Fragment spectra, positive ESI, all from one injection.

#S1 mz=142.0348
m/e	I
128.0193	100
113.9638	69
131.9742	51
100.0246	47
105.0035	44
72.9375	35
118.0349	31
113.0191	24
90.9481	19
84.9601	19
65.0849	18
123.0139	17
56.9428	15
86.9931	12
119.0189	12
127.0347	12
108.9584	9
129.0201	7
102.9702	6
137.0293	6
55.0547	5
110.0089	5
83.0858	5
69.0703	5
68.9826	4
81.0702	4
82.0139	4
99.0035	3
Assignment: Losses from the precursor: C2H2O to 100.0246. Eluted at 1140 s.

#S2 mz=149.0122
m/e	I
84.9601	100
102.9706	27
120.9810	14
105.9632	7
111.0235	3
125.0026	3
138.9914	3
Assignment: Reads as calcium adduct ion (CaC3H9O4+). Estimated probability 0.72. Eluted at 1171 s.

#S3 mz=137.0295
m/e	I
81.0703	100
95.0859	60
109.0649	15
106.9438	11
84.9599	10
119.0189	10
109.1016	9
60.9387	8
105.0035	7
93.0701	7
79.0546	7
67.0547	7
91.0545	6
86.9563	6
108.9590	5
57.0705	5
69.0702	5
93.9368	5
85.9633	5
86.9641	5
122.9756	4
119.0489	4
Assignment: Losses from the precursor: H2O to 119.0189. Small ions: 91.0545 C7H7+. Eluted at 1181 s.

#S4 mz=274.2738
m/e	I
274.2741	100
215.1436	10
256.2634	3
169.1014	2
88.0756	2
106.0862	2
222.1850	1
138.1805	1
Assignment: Composition C16H36NO2+; not identified further. Eluted at 1135 s.

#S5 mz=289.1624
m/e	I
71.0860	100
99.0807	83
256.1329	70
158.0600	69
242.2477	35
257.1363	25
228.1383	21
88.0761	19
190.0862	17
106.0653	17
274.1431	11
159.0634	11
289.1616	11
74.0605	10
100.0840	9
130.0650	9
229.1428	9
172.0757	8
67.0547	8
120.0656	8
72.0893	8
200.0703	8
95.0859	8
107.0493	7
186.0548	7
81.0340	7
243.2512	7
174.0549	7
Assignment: Best ion formula, uncertain: C17H22NO3+. The selected precursor is its M+1 isotope peak. Estimated probability 0.82. Eluted at 1176 s.

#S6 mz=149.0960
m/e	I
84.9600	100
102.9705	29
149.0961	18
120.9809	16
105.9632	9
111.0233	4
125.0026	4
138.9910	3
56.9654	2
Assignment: Best ion formula, uncertain: C10H13O+. The call may need more than this one scan. Some main peaks are unassigned, so the spectrum may be mixed. Eluted at 1141 s.

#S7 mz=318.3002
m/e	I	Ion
318.3001	100	C18H40NO3+ (precursor)
270.2791	14	C17H36NO+ (loss of CH4O2)
123.0806	12	C8H11O+
300.2044	5
151.1115	5	C10H15O+
151.0755	5
299.2015	5
122.0812	4	C4H12NO3+
71.0859	4	C5H11+
99.0805	4	C6H11O+
301.2163	3
105.0701	3	C8H9+
81.0702	3	C6H9+
175.1118	3
124.0839	3
95.0859	3	C7H11+
91.0544	2	C7H7+
74.0606	2	C3H8NO+
152.1153	2
117.0698	2
93.0701	2	C7H9+
147.1172	2	C11H15+
161.0957	2
109.0650	2	C7H9O+
201.1271	2
56.0501	2	C3H6N+
107.0860	2	C8H11+
177.1278	2
Assignment: Best ion formula, uncertain: C18H40NO3+. Estimated probability 0.84. Eluted at 1168 s.
Candidates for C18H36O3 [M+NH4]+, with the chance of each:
  0.24 2-hydroxyoctadecanoate, CCCCCCCCCCCCCCCCC(O)C(=O)O
  0.05 13-hydroxy-octadecanoate, CCCCCC(O)CCCCCCCCCCCC(=O)O
  0.71 other

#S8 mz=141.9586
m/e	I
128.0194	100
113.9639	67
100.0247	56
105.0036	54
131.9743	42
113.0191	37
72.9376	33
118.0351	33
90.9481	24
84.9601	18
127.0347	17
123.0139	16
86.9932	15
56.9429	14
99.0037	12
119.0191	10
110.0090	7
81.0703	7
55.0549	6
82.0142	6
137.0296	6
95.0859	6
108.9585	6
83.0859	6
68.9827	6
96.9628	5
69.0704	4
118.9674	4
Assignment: Reads as iron adduct ion (FeC3H4NO2+). Estimated probability 0.93. Eluted at 1108 s.

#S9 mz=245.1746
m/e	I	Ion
163.1477	100	C12H19+ (loss of CH6O4)
245.1740	100	C13H25O4+ (precursor)
181.1581	37	C12H21O+ (loss of CH2O2 + H2O)
57.0705	34	C4H9+
81.0703	31	C6H9+
95.0857	27	C7H11+
71.0860	27	C5H11+
83.0859	26	C6H11+
173.1331	26	C13H17+ (loss of H8O4)
97.1009	24	C7H13+
62.0606	23
201.0271	18
122.1039	17
117.0719	15
Assignment: Likely Brassylic acid, O=C(O)CCCCCCCCCCCC(=O)O or a close isomer (C13H24O4, [M+H]+). Likely class: Fatty Acyls. Estimated probability 0.81. Eluted at 1145 s.
Candidates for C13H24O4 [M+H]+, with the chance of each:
  0.81 Brassylic acid, O=C(O)CCCCCCCCCCCC(=O)O
  0.19 other

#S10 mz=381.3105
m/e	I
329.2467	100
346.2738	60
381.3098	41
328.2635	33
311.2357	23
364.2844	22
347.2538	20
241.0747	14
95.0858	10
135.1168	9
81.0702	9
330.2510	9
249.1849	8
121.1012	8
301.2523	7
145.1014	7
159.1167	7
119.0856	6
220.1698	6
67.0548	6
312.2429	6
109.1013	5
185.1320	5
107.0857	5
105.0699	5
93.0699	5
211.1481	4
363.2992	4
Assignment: Losses from the precursor: NH3 to 364.2844, H2O + NH3 to 346.2738. Small ions: 159.1167 C12H15+, 145.1014 C11H13+, 135.1168 C10H15+, 121.1012 C9H13+, 119.0856 C9H11+, 109.1013 C8H13+, 95.0858 C7H11+, 81.0702 C6H9+, 67.0548 C5H7+. Eluted at 1157 s.

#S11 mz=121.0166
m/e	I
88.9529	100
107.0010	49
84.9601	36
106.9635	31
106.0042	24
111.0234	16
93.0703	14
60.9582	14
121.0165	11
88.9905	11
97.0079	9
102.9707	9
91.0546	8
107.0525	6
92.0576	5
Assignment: Losses from the precursor: CH4O to 88.9905. Eluted at 1160 s.

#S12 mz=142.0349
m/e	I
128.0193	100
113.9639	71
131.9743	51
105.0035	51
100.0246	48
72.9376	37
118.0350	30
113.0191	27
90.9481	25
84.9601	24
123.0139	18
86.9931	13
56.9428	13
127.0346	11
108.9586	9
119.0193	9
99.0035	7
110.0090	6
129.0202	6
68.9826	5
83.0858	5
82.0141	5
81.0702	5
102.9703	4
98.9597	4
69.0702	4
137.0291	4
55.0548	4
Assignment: Losses from the precursor: C2H2O to 100.0246. Eluted at 1176 s.

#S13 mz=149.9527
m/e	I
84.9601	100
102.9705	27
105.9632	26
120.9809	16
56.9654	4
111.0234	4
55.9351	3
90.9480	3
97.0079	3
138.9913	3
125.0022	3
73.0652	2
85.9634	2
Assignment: Reads as inorganic or metal-containing ion. Estimated probability 0.80. Eluted at 1143 s.

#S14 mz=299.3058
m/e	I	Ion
268.2633	100	C17H34NO+ (loss of CH5N)
299.3056	82	C18H39N2O+ (precursor)
282.2791	14	C18H36NO+ (loss of NH3)
269.2669	13
72.0812	3
Assignment: [M+H]+ of C18H38N2O; a weak lead is N-[3-(methylamino)propyl]tetradecanamide, CCCCCCCCCCCCCC(=O)NCCCNC or something close to it. Estimated probability 0.50. Eluted at 1173 s.
Candidates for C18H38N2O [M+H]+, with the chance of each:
  0.50 N-[3-(methylamino)propyl]tetradecanamide, CCCCCCCCCCCCCC(=O)NCCCNC
  0.50 other

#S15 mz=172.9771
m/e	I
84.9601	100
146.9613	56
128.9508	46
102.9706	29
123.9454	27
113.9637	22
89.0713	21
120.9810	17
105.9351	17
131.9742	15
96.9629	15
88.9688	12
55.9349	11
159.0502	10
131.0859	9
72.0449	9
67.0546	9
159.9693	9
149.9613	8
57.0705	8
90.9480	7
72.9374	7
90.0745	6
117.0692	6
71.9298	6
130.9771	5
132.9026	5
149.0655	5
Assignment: Reads as inorganic or metal-containing ion. Estimated probability 0.80. Eluted at 1114 s.

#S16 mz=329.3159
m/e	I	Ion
268.2632	100	C17H34NO+ (loss of C2H7NO)
329.3160	21	C19H41N2O2+ (precursor)
269.2667	13
Assignment: Likely N,N-dimethyl-3-(tetradecanoylamino)propan-1-amine oxide, CCCCCCCCCCCCCC(=O)NCCC[N+](C)(C)[O-] or a close isomer (C19H40N2O2, [M+H]+). Estimated probability 0.74. Eluted at 1177 s.
Candidates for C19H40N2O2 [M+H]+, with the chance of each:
  0.74 N,N-dimethyl-3-(tetradecanoylamino)propan-1-amine oxide, CCCCCCCCCCCCCC(=O)NCCC[N+](C)(C)[O-]
  0.26 other

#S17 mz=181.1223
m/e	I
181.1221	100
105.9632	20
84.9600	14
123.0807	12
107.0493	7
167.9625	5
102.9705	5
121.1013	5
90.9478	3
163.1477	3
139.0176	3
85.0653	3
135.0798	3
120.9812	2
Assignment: Best ion formula, uncertain: C11H17O2+. Eluted at 1136 s.

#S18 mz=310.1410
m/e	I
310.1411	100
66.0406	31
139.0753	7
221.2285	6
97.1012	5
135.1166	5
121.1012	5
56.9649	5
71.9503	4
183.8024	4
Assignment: Best ion formula, uncertain: C17H21NNaO3+. Another ion of the same compound would help confirm this. Eluted at 1176 s.

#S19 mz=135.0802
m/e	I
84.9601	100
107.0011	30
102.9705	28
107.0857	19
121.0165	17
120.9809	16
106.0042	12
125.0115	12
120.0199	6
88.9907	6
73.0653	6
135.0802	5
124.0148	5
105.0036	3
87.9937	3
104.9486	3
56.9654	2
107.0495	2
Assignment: Best ion formula, uncertain: C9H11O+. Some main peaks are unassigned, so the spectrum may be mixed. Eluted at 1142 s.

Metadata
Sample origin: Pavona decussata
Mass spectrometer: ThermoTM Q-ExactiveTM mass spectrometer
Preparation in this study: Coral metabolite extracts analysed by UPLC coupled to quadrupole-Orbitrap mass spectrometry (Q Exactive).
Material: coral
Study: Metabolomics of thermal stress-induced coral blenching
